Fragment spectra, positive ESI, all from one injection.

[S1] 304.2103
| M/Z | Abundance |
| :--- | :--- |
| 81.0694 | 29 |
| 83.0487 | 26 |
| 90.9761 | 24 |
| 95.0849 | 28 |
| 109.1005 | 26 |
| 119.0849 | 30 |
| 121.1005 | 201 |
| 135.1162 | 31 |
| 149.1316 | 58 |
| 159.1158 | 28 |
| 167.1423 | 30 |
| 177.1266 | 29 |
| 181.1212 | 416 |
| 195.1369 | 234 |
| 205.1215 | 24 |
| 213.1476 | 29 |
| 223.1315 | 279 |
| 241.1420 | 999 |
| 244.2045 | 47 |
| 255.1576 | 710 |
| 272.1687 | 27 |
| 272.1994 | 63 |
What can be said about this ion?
Likely formula C15H26O5 ([M+NH4]+, ion C15H30NO5+). Retention 8.8 min.
Peaks: 121.1005 = C9H13+; 149.1316 = C11H17+; 195.1369 = C12H19O2+; 223.1315 = C13H19O3+ loss of C2H11NO2; 241.1420 = C13H21O4+ loss of C2H9NO; 255.1576 = C14H23O4+ loss of CH7NO

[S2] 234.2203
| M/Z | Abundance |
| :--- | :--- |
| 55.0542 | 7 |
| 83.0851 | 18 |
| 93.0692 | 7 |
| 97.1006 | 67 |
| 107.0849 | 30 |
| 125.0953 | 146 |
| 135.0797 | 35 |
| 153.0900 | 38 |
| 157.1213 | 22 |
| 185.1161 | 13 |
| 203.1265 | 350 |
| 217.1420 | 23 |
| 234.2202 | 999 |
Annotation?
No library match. No formula scored well. By mass alone: 107.0849 C8H11+, 97.1006 C7H13+, 83.0851 C6H11+. Retention 8.5 min.

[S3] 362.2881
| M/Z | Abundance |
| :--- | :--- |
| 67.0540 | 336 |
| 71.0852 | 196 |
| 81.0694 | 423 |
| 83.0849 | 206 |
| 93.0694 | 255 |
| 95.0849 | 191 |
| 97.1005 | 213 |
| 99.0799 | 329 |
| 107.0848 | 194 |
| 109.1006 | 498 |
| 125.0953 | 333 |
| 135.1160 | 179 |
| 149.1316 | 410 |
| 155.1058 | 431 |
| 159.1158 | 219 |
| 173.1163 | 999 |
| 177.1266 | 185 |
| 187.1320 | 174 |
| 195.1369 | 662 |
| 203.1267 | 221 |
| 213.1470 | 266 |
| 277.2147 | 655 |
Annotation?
Likely formula C19H36O5 ([M+NH4]+, ion C19H40NO5+). Class: Fatty Acyls. Retention 8.4 min.
Peaks: 67.0540 = C5H7+; 71.0852 = C5H11+; 81.0694 = C6H9+; 83.0849 = C6H11+; 93.0694 = C7H9+; 95.0849 = C7H11+; 97.1005 = C7H13+; 99.0799 = C6H11O+; 107.0848 = C8H11+; 109.1006 = C8H13+; 125.0953 = C8H13O+; 135.1160 = C10H15+; 149.1316 = C11H17+; 155.1058 = C9H15O2+; 159.1158 = C12H15+; 173.1163 = C9H17O3+; 177.1266 = C12H17O+; 187.1320 = C10H19O3+; 195.1369 = C12H19O2+; 203.1267 = C10H19O4+; 277.2147 = C18H29O2+ loss of CH11NO3

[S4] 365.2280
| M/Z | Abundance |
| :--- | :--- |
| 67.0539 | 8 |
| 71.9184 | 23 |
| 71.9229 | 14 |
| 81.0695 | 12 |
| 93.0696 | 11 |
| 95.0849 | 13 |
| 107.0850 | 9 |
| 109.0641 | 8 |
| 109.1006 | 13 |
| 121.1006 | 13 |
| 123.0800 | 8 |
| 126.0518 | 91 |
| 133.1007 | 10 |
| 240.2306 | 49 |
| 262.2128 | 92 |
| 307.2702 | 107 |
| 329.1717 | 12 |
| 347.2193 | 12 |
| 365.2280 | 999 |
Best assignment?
Best ion formula, uncertain: C19H34NaO5+. This ion alone may not settle the call. Retention 8.4 min.

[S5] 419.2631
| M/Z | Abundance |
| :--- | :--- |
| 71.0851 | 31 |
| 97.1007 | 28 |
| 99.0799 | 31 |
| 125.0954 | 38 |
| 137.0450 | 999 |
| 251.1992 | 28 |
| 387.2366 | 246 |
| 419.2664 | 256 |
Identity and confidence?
Likely formula C22H34N4O4 ([M+H]+, ion C22H35N4O4+). Retention 8.7 min.
Peaks: 137.0450 = C5H5N4O+; 387.2366 = C21H31N4O3+ loss of CH4O; 419.2664 = C22H35N4O4+ precursor

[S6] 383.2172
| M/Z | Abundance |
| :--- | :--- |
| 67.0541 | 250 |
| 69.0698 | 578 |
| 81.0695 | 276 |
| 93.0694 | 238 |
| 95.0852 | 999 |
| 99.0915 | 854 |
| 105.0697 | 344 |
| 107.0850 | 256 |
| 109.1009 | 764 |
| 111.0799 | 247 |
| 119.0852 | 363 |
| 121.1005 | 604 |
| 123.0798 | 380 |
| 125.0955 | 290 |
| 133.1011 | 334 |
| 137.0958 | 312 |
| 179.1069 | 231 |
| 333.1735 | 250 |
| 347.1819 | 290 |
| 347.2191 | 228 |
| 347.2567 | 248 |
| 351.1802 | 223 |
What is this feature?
A weak lead: FA 18:1;O3 methyl ester, C19H36O5, [M+K]+. This ion alone may not settle the call. Retention 8.4 min.
Peaks: 67.0541 = C5H7+; 69.0698 = C5H9+; 81.0695 = C6H9+; 93.0694 = C7H9+; 95.0852 = C7H11+; 105.0697 = C8H9+; 107.0850 = C8H11+; 109.1009 = C8H13+; 111.0799 = C7H11O+; 119.0852 = C9H11+; 121.1005 = C9H13+; 123.0798 = C8H11O+; 125.0955 = C8H13O+; 133.1011 = C10H13+; 137.0958 = C9H13O+

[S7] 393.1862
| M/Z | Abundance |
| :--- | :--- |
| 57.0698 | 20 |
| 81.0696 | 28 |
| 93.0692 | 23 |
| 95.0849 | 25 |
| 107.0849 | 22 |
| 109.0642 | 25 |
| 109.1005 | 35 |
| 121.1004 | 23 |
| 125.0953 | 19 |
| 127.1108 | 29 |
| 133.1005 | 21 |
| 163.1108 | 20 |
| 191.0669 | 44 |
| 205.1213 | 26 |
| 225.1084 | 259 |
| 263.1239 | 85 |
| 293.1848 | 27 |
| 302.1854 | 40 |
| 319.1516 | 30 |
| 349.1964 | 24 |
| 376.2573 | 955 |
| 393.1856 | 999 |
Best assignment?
Composition C19H30NaO7+; not identified further. This ion alone may not settle the call. Retention 8.5 min.

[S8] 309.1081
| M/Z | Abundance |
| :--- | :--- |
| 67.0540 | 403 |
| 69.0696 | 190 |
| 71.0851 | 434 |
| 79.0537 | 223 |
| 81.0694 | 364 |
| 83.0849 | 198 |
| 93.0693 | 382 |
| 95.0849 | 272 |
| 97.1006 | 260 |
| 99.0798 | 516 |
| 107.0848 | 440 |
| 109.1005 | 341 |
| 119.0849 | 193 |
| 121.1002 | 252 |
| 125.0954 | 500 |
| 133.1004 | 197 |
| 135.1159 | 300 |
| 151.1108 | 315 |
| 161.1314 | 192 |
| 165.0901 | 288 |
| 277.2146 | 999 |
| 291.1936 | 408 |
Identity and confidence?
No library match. No formula scored well. By mass alone: 165.0901 C10H13O2+, 151.1108 C10H15O+, 135.1159 C10H15+, 133.1004 C10H13+, 125.0954 C8H13O+, 121.1002 C9H13+, 119.0849 C9H11+, 109.1005 C8H13+, 107.0848 C8H11+, 99.0798 C6H11O+, 97.1006 C7H13+, 95.0849 C7H11+, 93.0693 C7H9+, 83.0849 C6H11+, 81.0694 C6H9+, 79.0537 C6H7+, 71.0851 C5H11+, 69.0696 C5H9+, 67.0540 C5H7+. Retention 8.5 min.

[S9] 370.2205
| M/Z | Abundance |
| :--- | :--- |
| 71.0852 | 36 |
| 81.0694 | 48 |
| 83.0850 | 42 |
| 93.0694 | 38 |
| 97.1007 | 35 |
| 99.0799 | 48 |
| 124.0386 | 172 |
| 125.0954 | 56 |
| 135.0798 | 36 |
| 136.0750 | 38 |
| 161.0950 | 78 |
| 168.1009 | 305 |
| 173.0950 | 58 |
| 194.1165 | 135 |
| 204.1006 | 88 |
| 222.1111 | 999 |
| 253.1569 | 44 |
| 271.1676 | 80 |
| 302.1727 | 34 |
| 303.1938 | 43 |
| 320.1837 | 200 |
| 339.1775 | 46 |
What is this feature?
Best ion formula, uncertain: C19H32NO6+. Retention 8.9 min.
Peaks: 81.0694 = C6H9+; 83.0850 = C6H11+; 99.0799 = C6H11O+; 124.0386 = C6H6NO2+; 125.0954 = C8H13O+; 161.0950 = C11H13O+; 168.1009 = C9H14NO2+; 173.0950 = C12H13O+; 194.1165 = C11H16NO2+; 222.1111 = C12H16NO3+; 253.1569 = C18H21O+; 271.1676 = C18H23O2+ loss of CH9NO4; 320.1837 = C18H26NO4+ loss of CH6O2; 339.1775 = C18H27O6+ loss of CH5N

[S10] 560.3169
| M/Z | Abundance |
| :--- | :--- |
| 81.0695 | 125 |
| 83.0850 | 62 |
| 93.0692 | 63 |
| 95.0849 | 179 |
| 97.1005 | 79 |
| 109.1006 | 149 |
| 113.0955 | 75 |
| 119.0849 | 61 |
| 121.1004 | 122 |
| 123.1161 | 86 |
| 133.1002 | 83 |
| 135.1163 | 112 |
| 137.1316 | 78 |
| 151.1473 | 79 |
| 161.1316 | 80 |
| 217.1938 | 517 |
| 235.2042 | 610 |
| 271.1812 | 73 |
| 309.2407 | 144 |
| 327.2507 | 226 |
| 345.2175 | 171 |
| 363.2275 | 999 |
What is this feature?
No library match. Candidate ion formulas, none certain: C24H51NO11P+ (95% of fragment height). By mass alone: 161.1316 C12H17+, 151.1473 C11H19+, 137.1316 C10H17+, 135.1163 C10H15+, 133.1002 C10H13+, 123.1161 C9H15+, 121.1004 C9H13+, 119.0849 C9H11+, 113.0955 C7H13O+, 109.1006 C8H13+, 97.1005 C7H13+, 95.0849 C7H11+, 93.0692 C7H9+, 83.0850 C6H11+, 81.0695 C6H9+. Retention 8.9 min.

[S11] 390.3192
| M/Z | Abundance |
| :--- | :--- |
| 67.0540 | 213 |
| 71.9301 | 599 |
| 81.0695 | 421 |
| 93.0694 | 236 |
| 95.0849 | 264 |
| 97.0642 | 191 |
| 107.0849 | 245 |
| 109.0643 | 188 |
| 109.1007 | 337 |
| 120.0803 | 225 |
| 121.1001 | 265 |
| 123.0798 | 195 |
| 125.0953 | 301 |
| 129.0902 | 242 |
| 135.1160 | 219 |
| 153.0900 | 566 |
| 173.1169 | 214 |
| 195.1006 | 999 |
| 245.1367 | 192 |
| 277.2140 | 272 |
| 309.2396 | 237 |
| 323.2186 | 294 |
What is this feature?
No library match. No formula scored well. By mass alone: 153.0900 C9H13O2+, 135.1160 C10H15+, 129.0902 C7H13O2+, 125.0953 C8H13O+, 123.0798 C8H11O+, 121.1001 C9H13+, 120.0803 C8H10N+, 109.1007 C8H13+, 109.0643 C7H9O+, 107.0849 C8H11+, 97.0642 C6H9O+, 95.0849 C7H11+, 93.0694 C7H9+, 81.0695 C6H9+, 67.0540 C5H7+. Often a marker: 120.0803 (phenylalanine immonium); isomers are possible. Retention 8.4 min.

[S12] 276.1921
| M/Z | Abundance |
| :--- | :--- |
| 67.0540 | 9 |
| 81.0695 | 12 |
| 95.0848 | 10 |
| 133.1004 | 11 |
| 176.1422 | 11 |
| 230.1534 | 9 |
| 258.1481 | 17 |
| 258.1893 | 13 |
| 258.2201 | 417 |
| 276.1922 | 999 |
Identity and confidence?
Composition C15H27NNaO2+; not identified further. This ion alone may not settle the call. Retention 8.7 min.

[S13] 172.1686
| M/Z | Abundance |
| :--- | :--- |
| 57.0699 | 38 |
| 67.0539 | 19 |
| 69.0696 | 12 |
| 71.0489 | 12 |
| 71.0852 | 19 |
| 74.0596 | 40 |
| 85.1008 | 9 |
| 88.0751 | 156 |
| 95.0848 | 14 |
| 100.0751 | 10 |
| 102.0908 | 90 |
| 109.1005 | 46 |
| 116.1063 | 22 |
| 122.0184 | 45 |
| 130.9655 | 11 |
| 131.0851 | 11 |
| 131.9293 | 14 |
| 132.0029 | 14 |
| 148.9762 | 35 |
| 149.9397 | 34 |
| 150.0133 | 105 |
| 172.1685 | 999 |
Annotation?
[M+H]+ of C10H21NO; best candidate, uncertain: Decanamide, CCCCCCCCCC(N)=O. Class: Fatty Acyls. Retention 8.6 min.
Peaks: 57.0699 = C4H9+; 67.0539 = C5H7+; 69.0696 = C5H9+; 71.0489 = C4H7O+; 71.0852 = C5H11+; 74.0596 = C3H8NO+ loss of C7H14; 85.1008 = C6H13+ loss of C4H9NO; 88.0751 = C4H10NO+ loss of C6H12; 95.0848 = C7H11+ loss of C3H11NO; 100.0751 = C5H10NO+ loss of C5H12; 102.0908 = C5H12NO+ loss of C5H10; 109.1005 = C8H13+ loss of C2H9NO; 116.1063 = C6H14NO+ loss of C4H8; 172.1685 = C10H22NO+ precursor
Candidates for C10H21NO [M+H]+, with the chance of each: Decanamide, CCCCCCCCCC(N)=O 67%; not listed 33%

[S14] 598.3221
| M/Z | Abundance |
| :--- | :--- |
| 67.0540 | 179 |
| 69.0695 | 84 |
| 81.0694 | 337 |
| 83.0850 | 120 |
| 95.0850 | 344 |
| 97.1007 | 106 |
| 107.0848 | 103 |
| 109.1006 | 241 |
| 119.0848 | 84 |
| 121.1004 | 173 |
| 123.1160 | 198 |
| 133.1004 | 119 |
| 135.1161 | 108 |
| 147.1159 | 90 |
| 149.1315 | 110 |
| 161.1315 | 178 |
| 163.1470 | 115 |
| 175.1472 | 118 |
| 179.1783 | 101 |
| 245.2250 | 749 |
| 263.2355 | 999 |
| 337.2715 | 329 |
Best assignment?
A weak lead: SQMG 18:2, C27H48O11S, [M+NH4]+. Retention 8.6 min.
Peaks: 67.0540 = C5H7+; 69.0695 = C5H9+; 81.0694 = C6H9+; 83.0850 = C6H11+; 95.0850 = C7H11+; 97.1007 = C7H13+; 107.0848 = C8H11+; 109.1006 = C8H13+; 119.0848 = C9H11+; 121.1004 = C9H13+; 123.1160 = C9H15+; 133.1004 = C10H13+; 135.1161 = C10H15+; 147.1159 = C11H15+; 149.1315 = C11H17+; 161.1315 = C12H17+; 163.1470 = C12H19+; 175.1472 = C13H19+; 179.1783 = C13H23+; 245.2250 = C18H29+; 263.2355 = C18H31O+; 337.2715 = C21H37O3+

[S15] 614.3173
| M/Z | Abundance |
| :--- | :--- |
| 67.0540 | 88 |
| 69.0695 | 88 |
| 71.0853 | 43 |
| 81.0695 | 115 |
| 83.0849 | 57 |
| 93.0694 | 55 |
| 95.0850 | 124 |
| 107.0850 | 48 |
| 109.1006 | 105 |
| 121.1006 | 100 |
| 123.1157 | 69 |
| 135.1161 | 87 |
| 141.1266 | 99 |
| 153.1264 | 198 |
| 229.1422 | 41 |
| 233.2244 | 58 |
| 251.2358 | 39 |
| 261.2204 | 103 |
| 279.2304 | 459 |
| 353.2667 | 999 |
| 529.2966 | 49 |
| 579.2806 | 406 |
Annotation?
Likely formula C27H48O12S ([M+NH4]+, ion C27H52NO12S+). Retention 8.8 min.
Peaks: 67.0540 = C5H7+; 69.0695 = C5H9+; 71.0853 = C5H11+; 81.0695 = C6H9+; 83.0849 = C6H11+; 93.0694 = C7H9+; 95.0850 = C7H11+; 107.0850 = C8H11+; 109.1006 = C8H13+; 121.1006 = C9H13+; 123.1157 = C9H15+; 135.1161 = C10H15+; 141.1266 = C9H17O+; 153.1264 = C10H17O+; 229.1422 = C12H21O4+; 233.2244 = C17H29+; 261.2204 = C18H29O+; 279.2304 = C18H31O2+; 353.2667 = C21H37O4+; 529.2966 = C27H45O10+ loss of H7NO2S; 579.2806 = C27H47O11S+ loss of H2O + NH3

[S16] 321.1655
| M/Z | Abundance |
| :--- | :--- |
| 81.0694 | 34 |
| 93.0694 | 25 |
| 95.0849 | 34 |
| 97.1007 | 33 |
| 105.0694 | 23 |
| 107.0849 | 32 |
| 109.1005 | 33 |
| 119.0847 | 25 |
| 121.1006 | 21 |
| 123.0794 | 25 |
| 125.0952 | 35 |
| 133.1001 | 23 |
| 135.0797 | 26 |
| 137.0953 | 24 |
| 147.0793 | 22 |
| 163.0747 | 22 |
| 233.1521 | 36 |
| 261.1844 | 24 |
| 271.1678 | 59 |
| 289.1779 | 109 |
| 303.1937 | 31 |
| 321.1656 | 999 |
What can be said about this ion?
Composition C16H26NaO5+; not identified further. This ion alone may not settle the call. Retention 8.5 min.
Peaks: 81.0694 = C6H9+; 93.0694 = C7H9+; 95.0849 = C7H11+; 97.1007 = C7H13+; 105.0694 = C8H9+; 107.0849 = C8H11+; 109.1005 = C8H13+; 119.0847 = C9H11+; 121.1006 = C9H13+; 123.0794 = C8H11O+; 125.0952 = C8H13O+; 133.1001 = C10H13+; 135.0797 = C9H11O+; 137.0953 = C9H13O+; 147.0793 = C10H11O+; 163.0747 = C10H11O2+; 233.1521 = C15H21O2+ loss of CH5NaO3; 321.1656 = C16H26NaO5+ precursor

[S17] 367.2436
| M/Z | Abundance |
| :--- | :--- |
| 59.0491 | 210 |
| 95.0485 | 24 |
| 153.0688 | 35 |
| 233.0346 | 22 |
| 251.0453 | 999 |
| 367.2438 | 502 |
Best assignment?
Composition C19H36NaO5+; not identified further. This ion alone may not settle the call. Some main peaks are unassigned, so the spectrum may be mixed. Retention 8.4 min.

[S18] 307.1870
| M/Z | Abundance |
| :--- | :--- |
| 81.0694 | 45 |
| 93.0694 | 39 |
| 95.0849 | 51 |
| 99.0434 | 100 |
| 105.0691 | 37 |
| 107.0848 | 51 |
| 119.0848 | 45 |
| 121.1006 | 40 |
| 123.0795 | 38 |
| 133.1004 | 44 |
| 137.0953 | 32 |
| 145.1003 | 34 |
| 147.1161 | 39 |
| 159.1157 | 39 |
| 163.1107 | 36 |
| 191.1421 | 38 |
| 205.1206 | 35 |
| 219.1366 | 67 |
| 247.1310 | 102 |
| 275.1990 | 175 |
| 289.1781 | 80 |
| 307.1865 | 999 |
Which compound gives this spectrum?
Likely formula C16H28O4 ([M+Na]+, ion C16H28NaO4+). This ion alone may not settle the call. Retention 8.7 min.
Peaks: 81.0694 = C6H9+; 93.0694 = C7H9+; 95.0849 = C7H11+; 99.0434 = C5H7O2+; 105.0691 = C8H9+; 107.0848 = C8H11+; 119.0848 = C9H11+; 121.1006 = C9H13+; 123.0795 = C8H11O+; 133.1004 = C10H13+; 137.0953 = C9H13O+; 145.1003 = C11H13+; 147.1161 = C11H15+; 159.1157 = C12H15+; 163.1107 = C11H15O+; 191.1421 = C13H19O+; 205.1206 = C13H17O2+; 219.1366 = C14H19O2+ loss of C2H9NaO2; 307.1865 = C16H28NaO4+ precursor

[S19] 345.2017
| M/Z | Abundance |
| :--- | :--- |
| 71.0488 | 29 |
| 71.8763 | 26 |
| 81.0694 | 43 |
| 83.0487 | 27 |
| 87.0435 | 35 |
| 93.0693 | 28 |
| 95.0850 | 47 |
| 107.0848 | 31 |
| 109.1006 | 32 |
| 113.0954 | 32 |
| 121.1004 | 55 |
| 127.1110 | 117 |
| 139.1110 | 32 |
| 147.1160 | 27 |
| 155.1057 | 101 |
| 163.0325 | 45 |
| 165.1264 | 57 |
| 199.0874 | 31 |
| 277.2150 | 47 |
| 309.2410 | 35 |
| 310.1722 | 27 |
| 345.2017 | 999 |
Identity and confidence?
Likely formula C16H34O5 ([M+K]+, ion C16H34KO5+). This ion alone may not settle the call. Retention 8.9 min.
Peaks: 71.0488 = C4H7O+; 81.0694 = C6H9+; 83.0487 = C5H7O+; 87.0435 = C4H7O2+; 93.0693 = C7H9+; 95.0850 = C7H11+; 107.0848 = C8H11+; 109.1006 = C8H13+; 113.0954 = C7H13O+; 121.1004 = C9H13+; 127.1110 = C8H15O+; 139.1110 = C9H15O+; 147.1160 = C11H15+; 155.1057 = C9H15O2+; 165.1264 = C11H17O+; 345.2017 = C16H34KO5+ precursor

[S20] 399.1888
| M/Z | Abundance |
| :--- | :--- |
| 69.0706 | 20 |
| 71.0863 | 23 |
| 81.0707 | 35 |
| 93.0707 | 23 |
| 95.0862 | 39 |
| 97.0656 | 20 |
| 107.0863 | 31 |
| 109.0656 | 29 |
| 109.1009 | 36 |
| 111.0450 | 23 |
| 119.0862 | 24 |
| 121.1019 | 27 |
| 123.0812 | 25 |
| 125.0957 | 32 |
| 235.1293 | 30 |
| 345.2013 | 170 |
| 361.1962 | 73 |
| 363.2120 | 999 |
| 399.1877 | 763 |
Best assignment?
Likely formula C19H33ClO5 ([M+Na]+, ion C19H33ClNaO5+). Retention 8.7 min.
Peaks: 363.2120 = C19H32NaO5+ loss of HCl; 399.1877 = C19H33ClNaO5+ precursor
Candidates for C19H33ClO5 [M+Na]+, with the chance of each: O=C(O)CCCCCCC1C(O)CC(O)C1C(O)=CCCCCCCl 7%; O=C(O)CCCCCCC1C(O)CC(O)C1C=CC(O)CCCCCl 4%; not listed 89%

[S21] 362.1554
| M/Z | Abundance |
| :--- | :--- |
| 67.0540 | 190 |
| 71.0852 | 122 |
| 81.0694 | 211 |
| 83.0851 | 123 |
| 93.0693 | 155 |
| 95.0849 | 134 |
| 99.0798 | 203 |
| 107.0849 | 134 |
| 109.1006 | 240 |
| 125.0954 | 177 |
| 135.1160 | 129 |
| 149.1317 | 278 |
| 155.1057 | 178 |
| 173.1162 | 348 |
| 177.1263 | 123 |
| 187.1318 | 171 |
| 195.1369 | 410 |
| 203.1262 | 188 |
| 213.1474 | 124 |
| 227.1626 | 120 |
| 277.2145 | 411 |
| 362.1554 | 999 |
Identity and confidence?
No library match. No formula scored well. By mass alone: 173.1162 C9H17O3+, 155.1057 C9H15O2+, 149.1317 C11H17+, 135.1160 C10H15+, 125.0954 C8H13O+, 109.1006 C8H13+, 107.0849 C8H11+, 99.0798 C6H11O+, 95.0849 C7H11+, 93.0693 C7H9+, 83.0851 C6H11+, 81.0694 C6H9+, 71.0852 C5H11+, 67.0540 C5H7+. Retention 8.4 min.

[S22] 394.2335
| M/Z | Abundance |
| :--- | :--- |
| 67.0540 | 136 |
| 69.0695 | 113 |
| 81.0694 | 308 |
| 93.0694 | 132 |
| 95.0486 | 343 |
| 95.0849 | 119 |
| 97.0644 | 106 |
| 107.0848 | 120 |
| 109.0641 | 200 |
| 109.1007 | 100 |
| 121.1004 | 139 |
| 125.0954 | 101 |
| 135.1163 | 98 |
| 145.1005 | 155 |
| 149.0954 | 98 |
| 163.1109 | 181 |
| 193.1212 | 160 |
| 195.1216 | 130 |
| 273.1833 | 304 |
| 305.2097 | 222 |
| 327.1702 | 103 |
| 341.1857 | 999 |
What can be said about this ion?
Best ion formula, uncertain: C19H37ClNO5+. Retention 8.7 min.
Peaks: 67.0540 = C5H7+; 69.0695 = C5H9+; 81.0694 = C6H9+; 93.0694 = C7H9+; 95.0486 = C6H7O+; 95.0849 = C7H11+; 97.0644 = C6H9O+; 107.0848 = C8H11+; 109.0641 = C7H9O+; 109.1007 = C8H13+; 121.1004 = C9H13+; 125.0954 = C8H13O+; 135.1163 = C10H15+; 145.1005 = C11H13+; 149.0954 = C10H13O+; 163.1109 = C11H15O+; 193.1212 = C12H17O2+; 195.1216 = C8H19O5+; 327.1702 = C18H28ClO3+ loss of CH9NO2; 341.1857 = C19H30ClO3+ loss of 2 H2O + NH3

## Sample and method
Listed for the study as a whole: environmental samples, Synechococcus
MS platform: Q Exactive Plus
Preparation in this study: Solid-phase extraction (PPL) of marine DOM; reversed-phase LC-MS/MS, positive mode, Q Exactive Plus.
Material: algal extract
Method: positive mode MS2, Q Exactive Plus
Study: DOM Inter-Laboratory-LCMS-2021-Lab030
